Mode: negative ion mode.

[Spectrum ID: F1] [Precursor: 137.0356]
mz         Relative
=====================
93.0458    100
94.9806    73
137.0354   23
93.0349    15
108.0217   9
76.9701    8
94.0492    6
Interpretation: Precursor loses CO2 to 93.0458. Tentative composition C6H5N2O2-. This spectrum alone may not be enough to confirm it. The spectrum may be mixed. Elutes at 0.8 min. Collision energy 30.
Candidates for C6H6N2O2 [M-H]-, with the chance of each: 2,5-diiminocyclohexane-1,4-dione, N=C1CC(=O)C(=N)CC1=O, p=0.07; 3,5-diiminocyclohexane-1,2-dione, N=C1CC(=N)C(=O)C(=O)C1, p=0.05; 3,6-dimethylidenepiperazine-2,5-dione, C=c1[nH]c(=O)c(=C)[nH]c1=O, p=0.04; something else, p=0.84

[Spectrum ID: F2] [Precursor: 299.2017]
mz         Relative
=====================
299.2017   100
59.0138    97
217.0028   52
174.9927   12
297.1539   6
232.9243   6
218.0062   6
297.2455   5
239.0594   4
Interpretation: Ion C20H27O2-, likely [M-H]- of C20H28O2; structure open. The spectrum may be mixed. Elutes at 2.1 min. Collision energy 30.
Candidates for C20H28O2 [M-H]-, with the chance of each: dehydroabietic acid, CC(C)c1ccc2c(c1)CCC1C(C)(C(=O)O)CCCC21C, p=0.47; something else, p=0.53

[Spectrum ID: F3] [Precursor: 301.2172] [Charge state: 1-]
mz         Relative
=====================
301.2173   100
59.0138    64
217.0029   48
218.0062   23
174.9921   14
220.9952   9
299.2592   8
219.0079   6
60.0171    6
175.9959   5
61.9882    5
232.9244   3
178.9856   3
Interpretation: Tentative composition C20H29O2-. Elutes at 3.7 min. Collision energy 30.

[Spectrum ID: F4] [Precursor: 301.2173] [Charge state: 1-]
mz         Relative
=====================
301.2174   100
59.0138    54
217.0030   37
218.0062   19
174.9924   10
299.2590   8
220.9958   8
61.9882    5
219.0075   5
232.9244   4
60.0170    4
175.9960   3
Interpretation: Tentative composition C20H29O2-. Elutes at 4.1 min. Collision energy 30.

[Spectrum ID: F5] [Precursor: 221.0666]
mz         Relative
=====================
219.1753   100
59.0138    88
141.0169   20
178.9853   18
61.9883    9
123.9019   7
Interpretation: Precursor loses C6H10O5 to 59.0138. Fragments with one fitting formula: 59.0138 C2H3O2-. No formula scored well. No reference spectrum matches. Elutes at 4.4 min. Collision energy 30.

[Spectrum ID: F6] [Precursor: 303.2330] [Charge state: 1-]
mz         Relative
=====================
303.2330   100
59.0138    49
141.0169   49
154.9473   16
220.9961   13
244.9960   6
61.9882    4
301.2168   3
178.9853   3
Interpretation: Probably FA 20:4, C20H32O2, as [M-H]-. Elutes at 5.0 min. Collision energy 30.

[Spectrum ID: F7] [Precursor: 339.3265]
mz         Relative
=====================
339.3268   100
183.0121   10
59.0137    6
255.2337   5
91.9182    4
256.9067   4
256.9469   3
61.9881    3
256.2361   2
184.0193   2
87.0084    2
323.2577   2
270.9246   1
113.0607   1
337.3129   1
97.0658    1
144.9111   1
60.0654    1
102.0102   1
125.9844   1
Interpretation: Fragments with one fitting formula: 113.0607 C6H9O2-, 97.0658 C6H9O-, 87.0084 C3H3O3-, 59.0137 C2H3O2-. No formula scored well. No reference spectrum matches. The spectrum may be mixed. Elutes at 9.2 min. Collision energy 30.

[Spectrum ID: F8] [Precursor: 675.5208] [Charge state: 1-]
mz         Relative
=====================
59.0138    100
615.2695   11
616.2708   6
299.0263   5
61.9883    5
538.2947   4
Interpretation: Tentative composition C41H71O7-. Elutes at 10.6 min. Collision energy 30.

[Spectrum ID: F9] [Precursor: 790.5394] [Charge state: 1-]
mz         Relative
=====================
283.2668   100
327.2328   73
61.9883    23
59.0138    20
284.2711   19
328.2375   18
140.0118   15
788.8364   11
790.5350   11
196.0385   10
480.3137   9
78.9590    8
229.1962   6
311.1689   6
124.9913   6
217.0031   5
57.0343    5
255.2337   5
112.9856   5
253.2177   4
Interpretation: Assigned ions: 327.2328 C22H31O2-, 140.0118 C2H7NO4P-, 59.0138 C2H3O2-. Composition C45H77NO8P-; not identified further. Elutes at 11.7 min. Collision energy 30.

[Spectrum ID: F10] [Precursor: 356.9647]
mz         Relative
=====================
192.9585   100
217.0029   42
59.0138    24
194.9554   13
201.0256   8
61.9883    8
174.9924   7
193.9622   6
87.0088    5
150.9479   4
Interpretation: Fragments with one fitting formula: 87.0088 C3H3O3-, 59.0138 C2H3O2-. No formula scored well. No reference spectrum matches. Elutes at 13.3 min. Collision energy 30.

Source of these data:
Organism or sample type: Homo sapiens
Mass spectrometer: Thermo Q Exactive Orbitrap
Clinical group: healthy control
Material: blood serum
Sample metadata: sample source: Blood serum; chromatography: Reversed phase; ACQUITY UPLC BEH C18 (50 x 2.1 mm, 1.7 µm); treatment: C
Study: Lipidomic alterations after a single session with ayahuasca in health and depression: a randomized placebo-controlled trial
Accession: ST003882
